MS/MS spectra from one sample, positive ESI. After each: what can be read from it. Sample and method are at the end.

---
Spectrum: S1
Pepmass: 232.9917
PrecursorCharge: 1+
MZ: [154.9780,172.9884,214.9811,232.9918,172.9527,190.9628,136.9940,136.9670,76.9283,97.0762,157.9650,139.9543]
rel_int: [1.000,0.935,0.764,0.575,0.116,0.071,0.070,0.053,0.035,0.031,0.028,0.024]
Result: Reads as inorganic or metal-containing ion. Retention time: 0.3 min.

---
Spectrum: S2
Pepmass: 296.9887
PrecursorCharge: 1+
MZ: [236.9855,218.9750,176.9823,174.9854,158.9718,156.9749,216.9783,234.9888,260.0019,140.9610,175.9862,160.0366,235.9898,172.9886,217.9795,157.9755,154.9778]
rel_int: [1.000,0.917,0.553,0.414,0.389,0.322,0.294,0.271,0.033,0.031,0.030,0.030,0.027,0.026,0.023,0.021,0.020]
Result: Reads as inorganic or metal-containing ion. Retention time: 0.3 min.

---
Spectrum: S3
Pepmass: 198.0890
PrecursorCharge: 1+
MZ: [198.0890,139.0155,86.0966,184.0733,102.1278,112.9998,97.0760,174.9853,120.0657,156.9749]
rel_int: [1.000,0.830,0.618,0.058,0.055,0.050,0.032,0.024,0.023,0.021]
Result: Composition C6H17NO4P+; not identified further. Retention time: 0.3 min.
Annotated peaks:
- 198.0890: C6H17NO4P+ (precursor)
- 184.0733: C5H15NO4P+ (CH2 lost)
- 139.0155: C3H8O4P+ (C3H9N lost)
- 112.9998: CH6O4P+ (C5H11N lost)
- 102.1278: C6H16N+ (HO4P lost)
- 86.0966: C5H12N+
Possible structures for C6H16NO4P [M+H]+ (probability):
- 0.30 2-[hydroxy(methoxy)phosphoryl]oxyethyl-trimethylazanium, COP(=O)([O-])OCC[N+](C)(C)C
- 0.70 not listed

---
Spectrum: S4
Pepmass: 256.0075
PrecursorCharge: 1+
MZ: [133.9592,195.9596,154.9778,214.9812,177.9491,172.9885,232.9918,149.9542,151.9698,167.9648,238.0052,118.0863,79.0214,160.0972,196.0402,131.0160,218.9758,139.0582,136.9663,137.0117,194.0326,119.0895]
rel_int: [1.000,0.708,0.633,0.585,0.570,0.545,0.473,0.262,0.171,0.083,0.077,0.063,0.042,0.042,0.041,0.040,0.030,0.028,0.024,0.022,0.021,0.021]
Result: Reads as inorganic or metal-containing ion. Retention time: 0.3 min.

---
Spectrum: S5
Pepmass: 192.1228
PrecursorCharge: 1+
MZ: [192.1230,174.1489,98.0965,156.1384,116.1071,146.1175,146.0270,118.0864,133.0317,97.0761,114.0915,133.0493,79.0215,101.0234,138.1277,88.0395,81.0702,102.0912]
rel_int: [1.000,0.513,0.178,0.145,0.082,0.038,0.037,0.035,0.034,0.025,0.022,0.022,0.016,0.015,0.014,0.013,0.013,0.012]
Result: Best ion formula, uncertain: C8H18NO4+. The call may need more than this one scan. Retention time: 0.4 min.

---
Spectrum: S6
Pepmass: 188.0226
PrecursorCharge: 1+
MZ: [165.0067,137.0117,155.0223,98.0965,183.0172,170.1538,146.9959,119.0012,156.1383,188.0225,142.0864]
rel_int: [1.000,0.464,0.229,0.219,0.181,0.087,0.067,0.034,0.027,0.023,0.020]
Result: Probably not a sample metabolite as such: calcium adduct ion, CaC5H10NO4+. Retention time: 0.4 min.

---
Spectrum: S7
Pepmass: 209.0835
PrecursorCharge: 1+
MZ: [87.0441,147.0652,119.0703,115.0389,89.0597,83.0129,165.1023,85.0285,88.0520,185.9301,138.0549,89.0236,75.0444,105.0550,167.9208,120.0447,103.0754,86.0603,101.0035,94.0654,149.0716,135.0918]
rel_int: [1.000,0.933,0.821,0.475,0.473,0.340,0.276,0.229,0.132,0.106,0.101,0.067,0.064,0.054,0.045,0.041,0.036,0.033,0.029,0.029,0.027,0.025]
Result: Ranked ion formulas (unconfirmed): C8H17O4S+, score 0.48. Fragments with one fitting formula: 147.0652 C6H11O4+, 119.0703 C5H11O3+, 105.0550 C4H9O3+, 89.0597 C4H9O2+, 89.0236 C3H5O3+, 87.0441 C4H7O2+, 75.0444 C3H7O2+. Retention time: 0.4 min.

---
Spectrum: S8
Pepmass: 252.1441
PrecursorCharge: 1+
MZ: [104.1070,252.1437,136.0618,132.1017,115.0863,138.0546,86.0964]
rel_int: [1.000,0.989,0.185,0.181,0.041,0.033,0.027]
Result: C10H22NO6+; most likely C10H22NO6 as [M]+. No structure assigned. Retention time: 0.4 min.
Annotated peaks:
- 252.1437: C10H22NO6+ (precursor)
- 132.1017: C6H14NO2+
- 104.1070: C5H14NO+
Possible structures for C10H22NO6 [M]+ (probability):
- 0.20 C[N+](C)(C)CCOC(=O)C(O)C(O)C(O)CO (in silico)
- 0.80 not listed

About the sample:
Organism: Tunicata
Acquired on: 6545 Q-TOF LC/MS
Preparation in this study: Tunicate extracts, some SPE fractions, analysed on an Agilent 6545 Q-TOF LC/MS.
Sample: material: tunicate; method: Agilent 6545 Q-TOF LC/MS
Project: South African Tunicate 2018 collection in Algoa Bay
Tags: tunicate, Didemnum, lissoclinum, Proteobacteria, Natural Product, South African
